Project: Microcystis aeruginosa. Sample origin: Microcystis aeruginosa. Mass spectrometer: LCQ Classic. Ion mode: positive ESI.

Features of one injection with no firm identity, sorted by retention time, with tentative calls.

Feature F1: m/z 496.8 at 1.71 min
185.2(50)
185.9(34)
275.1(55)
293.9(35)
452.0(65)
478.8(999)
Likely inorganic or metal-containing ion.

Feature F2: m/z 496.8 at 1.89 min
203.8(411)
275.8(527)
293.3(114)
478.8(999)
Likely inorganic or metal-containing ion.

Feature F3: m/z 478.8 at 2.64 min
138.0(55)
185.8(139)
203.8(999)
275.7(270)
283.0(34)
Likely inorganic or metal-containing ion.

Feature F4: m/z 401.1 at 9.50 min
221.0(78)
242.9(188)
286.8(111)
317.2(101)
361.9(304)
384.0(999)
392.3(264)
Likely inorganic or metal-containing ion.

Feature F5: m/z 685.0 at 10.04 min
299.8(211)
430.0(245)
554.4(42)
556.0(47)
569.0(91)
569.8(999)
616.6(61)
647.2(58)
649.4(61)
Likely inorganic or metal-containing ion.

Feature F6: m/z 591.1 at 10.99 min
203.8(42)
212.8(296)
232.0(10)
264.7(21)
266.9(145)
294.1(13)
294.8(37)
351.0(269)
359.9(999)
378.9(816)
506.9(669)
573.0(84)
Likely inorganic or metal-containing ion.

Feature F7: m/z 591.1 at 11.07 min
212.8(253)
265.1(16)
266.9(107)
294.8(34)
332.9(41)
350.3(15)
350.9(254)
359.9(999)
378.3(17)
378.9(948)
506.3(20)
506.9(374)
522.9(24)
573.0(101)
Likely inorganic or metal-containing ion.

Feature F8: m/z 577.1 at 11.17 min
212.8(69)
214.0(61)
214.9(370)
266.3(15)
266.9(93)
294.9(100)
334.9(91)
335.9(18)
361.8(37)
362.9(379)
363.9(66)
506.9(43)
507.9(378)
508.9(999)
Likely inorganic or metal-containing ion.

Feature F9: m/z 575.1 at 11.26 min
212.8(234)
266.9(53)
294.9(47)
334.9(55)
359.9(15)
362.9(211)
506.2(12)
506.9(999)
Likely inorganic or metal-containing ion.

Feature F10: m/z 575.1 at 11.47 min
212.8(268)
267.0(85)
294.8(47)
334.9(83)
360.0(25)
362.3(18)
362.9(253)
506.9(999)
Likely inorganic or metal-containing ion.

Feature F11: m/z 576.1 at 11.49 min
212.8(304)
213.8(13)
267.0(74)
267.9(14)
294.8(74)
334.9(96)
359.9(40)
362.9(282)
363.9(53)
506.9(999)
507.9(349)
Likely inorganic or metal-containing ion.

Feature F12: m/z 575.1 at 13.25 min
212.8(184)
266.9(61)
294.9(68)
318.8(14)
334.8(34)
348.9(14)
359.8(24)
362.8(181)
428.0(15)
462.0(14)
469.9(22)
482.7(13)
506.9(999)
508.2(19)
Likely inorganic or metal-containing ion.

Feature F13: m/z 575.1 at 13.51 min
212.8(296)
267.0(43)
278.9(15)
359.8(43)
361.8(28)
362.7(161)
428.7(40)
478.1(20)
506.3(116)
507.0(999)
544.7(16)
Likely inorganic or metal-containing ion.

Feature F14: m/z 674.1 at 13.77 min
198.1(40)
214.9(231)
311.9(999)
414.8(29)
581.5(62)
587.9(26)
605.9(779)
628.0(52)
Likely inorganic or metal-containing ion.

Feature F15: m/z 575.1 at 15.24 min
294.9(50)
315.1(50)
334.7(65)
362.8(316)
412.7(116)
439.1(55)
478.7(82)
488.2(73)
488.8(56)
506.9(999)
Likely inorganic or metal-containing ion.

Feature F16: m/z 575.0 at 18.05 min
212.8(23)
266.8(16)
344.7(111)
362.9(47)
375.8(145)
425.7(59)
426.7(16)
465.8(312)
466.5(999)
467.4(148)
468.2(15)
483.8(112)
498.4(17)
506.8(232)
Likely inorganic or metal-containing ion.

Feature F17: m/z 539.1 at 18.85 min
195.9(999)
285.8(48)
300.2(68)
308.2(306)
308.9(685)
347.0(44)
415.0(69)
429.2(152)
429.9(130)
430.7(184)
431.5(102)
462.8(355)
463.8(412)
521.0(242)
Likely inorganic or metal-containing ion.

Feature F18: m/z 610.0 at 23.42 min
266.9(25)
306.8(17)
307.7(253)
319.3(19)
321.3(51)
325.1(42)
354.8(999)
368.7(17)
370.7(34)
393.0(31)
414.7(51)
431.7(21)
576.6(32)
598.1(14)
Likely inorganic or metal-containing ion.

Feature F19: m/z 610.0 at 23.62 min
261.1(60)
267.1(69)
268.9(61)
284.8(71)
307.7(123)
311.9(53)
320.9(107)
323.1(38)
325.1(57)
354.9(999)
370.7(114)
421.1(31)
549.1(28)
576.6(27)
Likely inorganic or metal-containing ion.

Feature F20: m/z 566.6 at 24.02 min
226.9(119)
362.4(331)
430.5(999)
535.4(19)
Likely inorganic or metal-containing ion.
